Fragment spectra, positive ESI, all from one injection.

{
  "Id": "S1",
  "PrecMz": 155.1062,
  "peak_list": {"81.066": 122, "83.085": [141, "C6H11+ (C3H4O2 lost)"], "85.071": 104, "93.069": [267, "C7H9+ (C2H6O2 lost)"], "94.068": 106, "95.038": 100, "105.017": 100, "109.077": 176, "109.103": [999, "C8H13+ (CH2O2 lost)"], "110.098": 153, "119.079": 93, "126.926": 102, "137.091": 93, "144.850": 129}
}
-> Ion C9H15O2+, likely [M+H]+ of C9H14O2; structure open. Estimated probability 0.75. tR 68 s.

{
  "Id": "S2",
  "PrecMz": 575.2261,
  "peak_list": {"234.085": 52, "261.109": [458, "C13H18NaO4+"], "263.113": 100, "337.035": 59, "337.105": 783, "338.108": 102, "339.112": 83, "342.094": 40, "365.021": 44, "365.136": 999, "366.100": 40, "366.139": 202}
}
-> Ion C31H36NaO9+, likely [M+Na]+ of C31H36O9; structure open. This scan alone may not settle the call. Estimated probability 0.74. tR 90 s.

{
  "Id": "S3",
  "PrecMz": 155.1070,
  "peak_list": {"85.057": 140, "91.053": [543, "C7H7+ (C2H8O2 lost)"], "95.072": 132, "95.087": [145, "C7H11+ (C2H4O2 lost)"], "101.059": [288, "C5H9O2+ (C4H6 lost)"], "105.035": 151, "109.100": [999, "C8H13+ (CH2O2 lost)"], "111.085": 236, "119.086": [192, "C9H11+ (2 H2O lost)"], "131.967": 277, "136.097": 93, "137.066": 214, "145.018": 154, "155.108": [428, "precursor"]}
}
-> Best ion formula, uncertain: C9H15O2+. Estimated probability 0.79. tR 74 s.
Structure candidates for C9H14O2 [M+H]+, most likely first: 4% 7-oxabicyclo[4.3.1]decan-8-one, O=C1CC2CCCCC(C2)O1; 4% 4,5-dimethyl-2-oxabicyclo[2.2.2]octan-3-one, CC1CC2CCC1(C)C(=O)O2; 3% (2-Hydroxymethyl-cyclohexyl)-acetic acid lactone, O=C1CC2CCCCC2CO1; 89% none of these

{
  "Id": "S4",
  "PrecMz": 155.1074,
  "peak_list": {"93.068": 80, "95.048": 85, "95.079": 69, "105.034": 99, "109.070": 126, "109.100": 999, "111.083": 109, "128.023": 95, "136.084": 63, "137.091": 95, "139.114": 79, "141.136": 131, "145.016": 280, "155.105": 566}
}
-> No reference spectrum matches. Tentative formulas, best first: C9H15O2+ (25% of fragment height). tR 69 s.

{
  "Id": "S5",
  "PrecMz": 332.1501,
  "peak_list": {"105.034": [120, "C7H5O+"], "149.061": [999, "C9H9O2+"], "150.065": 161, "315.127": 43, "316.127": 43}
}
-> Ion C18H22NO5+, likely [M+NH4]+ of C18H18O5; structure open. This scan alone may not settle the call. Estimated probability 0.71. tR 51 s.
Structure candidates for C18H18O5 [M+NH4]+, most likely first: 32% Diethylene glycol dibenzoate, O=C(OCCOCCOC(=O)c1ccccc1)c1ccccc1; 68% none of these

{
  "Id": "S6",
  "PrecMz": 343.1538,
  "peak_list": {"105.034": [180, "C7H5O+"], "163.075": [999, "C10H11O2+"], "164.078": 189, "167.115": 47, "169.045": 43, "180.043": 47}
}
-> [M+H]+ of C20H22O5; probably Di(propylene glycol) dibenzoate, CC(COCC(C)OC(=O)c1ccccc1)OC(=O)c1ccccc1 or a near isomer. Class: Benzene and substituted derivatives. This scan alone may not settle the call. Estimated probability 0.79. tR 89 s.
Structure candidates for C20H22O5 [M+H]+, most likely first: 39% Di(propylene glycol) dibenzoate, CC(COCC(C)OC(=O)c1ccccc1)OC(=O)c1ccccc1; 9% 2-(2-benzoyloxypropoxy)propyl benzoate, CC(COC(=O)c1ccccc1)OCC(C)OC(=O)c1ccccc1; 8% 3-(3-benzoyloxypropoxy)propyl benzoate, O=C(OCCCOCCCOC(=O)c1ccccc1)c1ccccc1; 7% 2-(1-benzoyloxypropan-2-yloxy)propyl benzoate, CC(COC(=O)c1ccccc1)OC(C)COC(=O)c1ccccc1; 37% none of these

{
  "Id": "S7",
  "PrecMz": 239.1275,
  "peak_list": {"85.099": 68, "95.059": 45, "95.084": [79, "C7H11+"], "105.020": 115, "105.036": 291, "106.037": 79, "117.093": 108, "163.031": 53, "163.074": [999, "C10H11O2+ (C3H8O2 lost)"], "164.063": 177, "222.221": 42, "233.071": 57, "234.058": 68, "239.124": 89}
}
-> Ion C13H19O4+, likely [M+H]+ of C13H18O4; structure open. Class: Benzene and substituted derivatives. This scan alone may not settle the call. Estimated probability 0.89. tR 91 s.

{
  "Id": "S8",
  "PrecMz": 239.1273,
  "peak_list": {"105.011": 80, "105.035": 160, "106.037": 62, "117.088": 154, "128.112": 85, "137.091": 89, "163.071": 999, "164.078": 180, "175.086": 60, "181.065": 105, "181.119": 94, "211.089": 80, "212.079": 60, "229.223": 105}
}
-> The ion is C13H19O4+. This scan alone may not settle the call. Much of the strong signal is not assigned to this ion. tR 57 s.

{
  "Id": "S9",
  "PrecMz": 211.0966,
  "peak_list": {"105.036": 288, "149.060": [999, "C9H9O2+ (piece *CCOC(=O)c1ccccc1)"], "150.071": 44, "211.095": [151, "precursor"]}
}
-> Likely 2-(2-Hydroxyethoxy)ethyl benzoate, O=C(OCCOCCO)c1ccccc1 (C11H14O4, [M+H]+). Class: Benzene and substituted derivatives. This scan alone may not settle the call. Estimated probability 0.77. tR 51 s.
Structure candidates for C11H14O4 [M+H]+, most likely first: 77% 2-(2-Hydroxyethoxy)ethyl benzoate, O=C(OCCOCCO)c1ccccc1; 23% none of these

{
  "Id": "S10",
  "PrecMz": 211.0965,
  "peak_list": {"105.032": [365, "C7H5O+ benzoyl"], "149.060": [999, "C9H9O2+ (piece *CCOC(=O)c1ccccc1)"], "211.097": [113, "precursor"]}
}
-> Likely 2-(2-Hydroxyethoxy)ethyl benzoate, O=C(OCCOCCO)c1ccccc1 (C11H14O4, [M+H]+). Class: Benzene and substituted derivatives. This scan alone may not settle the call. Estimated probability 0.77. tR 52 s.
Structure candidates for C11H14O4 [M+H]+, most likely first: 77% 2-(2-Hydroxyethoxy)ethyl benzoate, O=C(OCCOCCO)c1ccccc1; 23% none of these

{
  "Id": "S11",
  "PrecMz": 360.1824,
  "peak_list": {"105.033": [175, "C7H5O+"], "105.070": [49, "C8H9+"], "138.069": 53, "163.010": 45, "163.075": [999, "C10H11O2+"], "164.061": 73, "164.081": 275, "209.173": 42, "217.092": 46, "295.198": 50, "303.107": 60, "317.235": 73, "321.197": 54, "339.213": 46}
}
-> Tentatively Di(propylene glycol) dibenzoate, CC(COCC(C)OC(=O)c1ccccc1)OC(=O)c1ccccc1 or a related isomer (C20H22O5, [M+NH4]+). This scan alone may not settle the call. Estimated probability 0.60. tR 59 s.
Structure candidates for C20H22O5 [M+NH4]+, most likely first: 26% Di(propylene glycol) dibenzoate, CC(COCC(C)OC(=O)c1ccccc1)OC(=O)c1ccccc1; 9% 2-(2-benzoyloxypropoxy)propyl benzoate, CC(COC(=O)c1ccccc1)OCC(C)OC(=O)c1ccccc1; 8% 2-(1-benzoyloxypropan-2-yloxy)propyl benzoate, CC(COC(=O)c1ccccc1)OC(C)COC(=O)c1ccccc1; 6% 3-(3-benzoyloxypropoxy)propyl benzoate, O=C(OCCCOCCCOC(=O)c1ccccc1)c1ccccc1; 51% none of these

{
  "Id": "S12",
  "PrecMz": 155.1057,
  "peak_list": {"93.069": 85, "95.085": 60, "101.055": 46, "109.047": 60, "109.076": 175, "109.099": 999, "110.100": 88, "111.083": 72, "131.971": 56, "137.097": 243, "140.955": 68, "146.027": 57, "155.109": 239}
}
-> The ion is C9H15O2+. This scan alone may not settle the call. tR 70 s.

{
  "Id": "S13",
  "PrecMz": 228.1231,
  "peak_list": {"95.084": [154, "C7H11+"], "105.013": 270, "105.034": [502, "C7H5O+ benzoyl"], "123.038": 42, "125.094": [148, "C8H13O+"], "149.061": [695, "C9H9O2+ (piece *CCOC(=O)c1ccccc1)"], "150.060": 130, "153.059": 86, "191.143": 219, "193.164": 135, "209.162": 107, "211.097": [999, "C11H15O4+ (NH3 lost)"], "212.079": 94}
}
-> Likely 2-(2-Hydroxyethoxy)ethyl benzoate, O=C(OCCOCCO)c1ccccc1 (C11H14O4, [M+NH4]+). Class: Benzene and substituted derivatives. Estimated probability 0.71. tR 73 s.
Structure candidates for C11H14O4 [M+NH4]+, most likely first: 71% 2-(2-Hydroxyethoxy)ethyl benzoate, O=C(OCCOCCO)c1ccccc1; 29% none of these

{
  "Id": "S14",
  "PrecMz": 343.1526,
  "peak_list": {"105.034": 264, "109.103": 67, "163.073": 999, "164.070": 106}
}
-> The ion is C20H23O5+. This scan alone may not settle the call. Much of the strong signal is not assigned to this ion. tR 52 s.

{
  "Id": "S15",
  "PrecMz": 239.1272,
  "peak_list": {"95.086": [45, "C7H11+"], "105.028": 177, "106.041": 52, "109.888": 49, "117.090": [62, "C6H13O2+"], "163.036": 161, "163.076": [999, "C10H11O2+ (C3H8O2 lost)"], "164.078": 90, "177.122": 58, "239.131": 161}
}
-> Ion C13H19O4+, likely [M+H]+ of C13H18O4; structure open. Class: Benzene and substituted derivatives. This scan alone may not settle the call. Estimated probability 0.93. tR 56 s.
Structure candidates for C13H18O4 [M+H]+, most likely first: 17% 1-(2-hydroxypropoxy)propan-2-yl benzoate, CC(O)COCC(C)OC(=O)c1ccccc1; 8% 1-(1-hydroxypropan-2-yloxy)propan-2-yl benzoate, CC(CO)OCC(C)OC(=O)c1ccccc1; 8% 2-(2-hydroxypropoxy)propyl benzoate, CC(O)COC(C)COC(=O)c1ccccc1; 5% 3-(3-hydroxypropoxy)propyl benzoate, O=C(OCCCOCCCO)c1ccccc1; 4% 2-(1-hydroxypropan-2-yloxy)propyl benzoate, CC(CO)OC(C)COC(=O)c1ccccc1; 58% none of these

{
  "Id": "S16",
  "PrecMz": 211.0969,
  "peak_list": {"105.035": [280, "C7H5O+ benzoyl"], "106.039": 52, "149.060": [999, "C9H9O2+ (piece *CCOC(=O)c1ccccc1)"], "150.063": 63, "193.123": 51, "195.122": 54, "211.096": [104, "precursor"]}
}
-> Likely 2-(2-Hydroxyethoxy)ethyl benzoate, O=C(OCCOCCO)c1ccccc1 (C11H14O4, [M+H]+). Class: Benzene and substituted derivatives. This scan alone may not settle the call. Estimated probability 0.76. tR 85 s.
Structure candidates for C11H14O4 [M+H]+, most likely first: 76% 2-(2-Hydroxyethoxy)ethyl benzoate, O=C(OCCOCCO)c1ccccc1; 24% none of these

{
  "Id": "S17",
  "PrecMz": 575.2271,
  "peak_list": {"233.075": 121, "261.046": 47, "261.107": [396, "C13H18NaO4+"], "337.046": 75, "337.104": 722, "338.107": 139, "339.224": 57, "365.070": 155, "365.135": 999, "366.134": 135, "367.149": [57, "C20H24NaO5+"]}
}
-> Ion C31H36NaO9+, likely [M+Na]+ of C31H36O9; structure open. Estimated probability 0.77. tR 88 s.

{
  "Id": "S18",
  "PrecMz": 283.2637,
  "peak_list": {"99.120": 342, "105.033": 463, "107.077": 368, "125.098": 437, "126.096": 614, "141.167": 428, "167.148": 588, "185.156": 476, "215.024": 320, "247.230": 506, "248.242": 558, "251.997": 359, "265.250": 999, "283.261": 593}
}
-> Best ion formula, uncertain: C18H35O2+. Much of the strong signal is not assigned to this ion. tR 62 s.

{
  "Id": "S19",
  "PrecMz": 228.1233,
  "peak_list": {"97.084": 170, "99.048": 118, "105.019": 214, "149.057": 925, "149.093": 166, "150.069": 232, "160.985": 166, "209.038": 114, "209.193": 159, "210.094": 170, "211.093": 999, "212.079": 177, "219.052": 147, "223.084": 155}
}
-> The ion is C11H18NO4+. This scan alone may not settle the call. Much of the strong signal is not assigned to this ion. tR 63 s.

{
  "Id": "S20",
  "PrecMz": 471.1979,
  "peak_list": {"217.077": 43, "233.008": 42, "233.079": 222, "261.107": [999, "C13H18NaO4+"], "262.110": 106, "263.122": 45, "337.106": [80, "C18H18NaO5+"]}
}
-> Ion C24H32NaO8+, likely [M+Na]+ of C24H32O8; structure open. Estimated probability 0.80. tR 63 s.

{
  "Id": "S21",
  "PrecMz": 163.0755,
  "peak_list": {"83.083": 86, "105.011": 76, "105.034": [227, "C7H5O+ (C3H6O lost)"], "106.036": 48, "163.075": [999, "precursor"]}
}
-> Ion C10H11O2+, likely [M+H]+ of C10H10O2; structure open. Estimated probability 0.71. tR 50 s.
Structure candidates for C10H10O2 [M+H]+, most likely first: 25% Benzoylacetone, CC(=O)CC(=O)c1ccccc1; 10% 1-(7-methoxycyclohepta-1,3,4,6-tetraen-1-yl)ethanone, COC1=CC=C=CC=C1C(C)=O; 10% Allyl benzoate, C=CCOC(=O)c1ccccc1; 55% none of these

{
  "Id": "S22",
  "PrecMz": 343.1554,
  "peak_list": {"105.008": 55, "105.032": [238, "C7H5O+ benzoyl"], "163.021": 49, "163.075": [999, "C10H11O2+ (piece *CC(C)OC(=O)c1ccccc1)"], "164.079": 192, "299.162": [44, "C19H23O3+ (CO2 lost)"], "323.275": 43, "341.190": 52}
}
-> Likely Di(propylene glycol) dibenzoate, CC(COCC(C)OC(=O)c1ccccc1)OC(=O)c1ccccc1 (C20H22O5, [M+H]+). This scan alone may not settle the call. Estimated probability 0.73. tR 48 s.
Structure candidates for C20H22O5 [M+H]+, most likely first: 73% Di(propylene glycol) dibenzoate, CC(COCC(C)OC(=O)c1ccccc1)OC(=O)c1ccccc1; 6% 3-(3-benzoyloxypropoxy)propyl benzoate, O=C(OCCCOCCCOC(=O)c1ccccc1)c1ccccc1; 5% 2-(2-benzoyloxypropoxy)propyl benzoate, CC(COC(=O)c1ccccc1)OCC(C)OC(=O)c1ccccc1; 16% none of these

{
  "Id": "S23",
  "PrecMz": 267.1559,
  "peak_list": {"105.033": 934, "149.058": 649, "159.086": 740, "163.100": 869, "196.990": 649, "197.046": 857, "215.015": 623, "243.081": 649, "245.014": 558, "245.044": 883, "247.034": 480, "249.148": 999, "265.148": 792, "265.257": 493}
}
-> Best ion formula, uncertain: C15H23O4+. This spectrum alone may not be enough to confirm it. tR 74 s.

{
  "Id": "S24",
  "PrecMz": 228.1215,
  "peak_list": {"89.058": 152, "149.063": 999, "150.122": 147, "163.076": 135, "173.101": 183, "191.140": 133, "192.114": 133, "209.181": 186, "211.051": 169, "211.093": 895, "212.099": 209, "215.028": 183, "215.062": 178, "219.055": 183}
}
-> The ion is C11H18NO4+. This scan alone may not settle the call. Much of the strong signal is not assigned to this ion. tR 66 s.

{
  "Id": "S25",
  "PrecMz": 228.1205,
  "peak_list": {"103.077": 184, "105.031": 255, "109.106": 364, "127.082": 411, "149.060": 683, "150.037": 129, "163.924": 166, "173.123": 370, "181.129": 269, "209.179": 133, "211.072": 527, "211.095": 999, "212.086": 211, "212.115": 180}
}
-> The ion is C11H18NO4+. This scan alone may not settle the call. Much of the strong signal is not assigned to this ion. tR 68 s.

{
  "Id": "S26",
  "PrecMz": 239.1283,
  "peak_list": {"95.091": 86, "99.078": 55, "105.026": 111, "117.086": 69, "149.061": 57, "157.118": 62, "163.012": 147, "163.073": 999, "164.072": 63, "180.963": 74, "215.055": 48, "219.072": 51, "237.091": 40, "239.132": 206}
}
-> The ion is C13H19O4+. This scan alone may not settle the call. Much of the strong signal is not assigned to this ion. tR 53 s.

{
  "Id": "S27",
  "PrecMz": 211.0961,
  "peak_list": {"99.045": [43, "C5H7O2+"], "105.035": [295, "C7H5O+ benzoyl"], "149.060": [999, "C9H9O2+ (piece *CCOC(=O)c1ccccc1)"], "149.090": 42, "150.060": 49}
}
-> Likely 2-(2-Hydroxyethoxy)ethyl benzoate, O=C(OCCOCCO)c1ccccc1 (C11H14O4, [M+H]+). Class: Benzene and substituted derivatives. Estimated probability 0.75. tR 88 s.
Structure candidates for C11H14O4 [M+H]+, most likely first: 75% 2-(2-Hydroxyethoxy)ethyl benzoate, O=C(OCCOCCO)c1ccccc1; 25% none of these

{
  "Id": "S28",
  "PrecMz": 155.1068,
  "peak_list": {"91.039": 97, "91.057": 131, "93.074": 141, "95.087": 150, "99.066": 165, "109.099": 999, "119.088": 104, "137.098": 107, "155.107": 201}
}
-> Best ion formula, uncertain: C9H15O2+. This scan alone may not settle the call. tR 65 s.

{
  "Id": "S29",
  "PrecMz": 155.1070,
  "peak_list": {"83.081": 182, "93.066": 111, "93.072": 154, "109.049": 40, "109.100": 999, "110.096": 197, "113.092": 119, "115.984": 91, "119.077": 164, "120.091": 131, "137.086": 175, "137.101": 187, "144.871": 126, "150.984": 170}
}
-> Best ion formula, uncertain: C9H15O2+. Much of the strong signal is not assigned to this ion. tR 60 s.

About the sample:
Instrument: maXis
Study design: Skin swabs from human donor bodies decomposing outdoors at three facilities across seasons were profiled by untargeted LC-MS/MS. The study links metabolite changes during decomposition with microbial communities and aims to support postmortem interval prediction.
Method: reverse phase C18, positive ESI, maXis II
Run type: blank
Data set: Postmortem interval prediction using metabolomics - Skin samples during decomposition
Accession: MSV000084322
